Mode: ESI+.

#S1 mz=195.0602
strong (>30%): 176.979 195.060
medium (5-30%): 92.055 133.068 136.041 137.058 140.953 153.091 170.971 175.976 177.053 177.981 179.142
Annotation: Best ion formula, uncertain: C8H12NaO4+. This scan alone may not settle the call. Observed at 1.7 min.

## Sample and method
MS platform: maXis
Study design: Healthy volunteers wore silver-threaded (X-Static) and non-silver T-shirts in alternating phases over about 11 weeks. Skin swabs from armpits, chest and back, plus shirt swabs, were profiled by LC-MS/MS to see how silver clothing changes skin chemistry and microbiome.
Run type: blank
Method: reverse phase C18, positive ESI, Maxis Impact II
Dataset: Lululemon clothes study
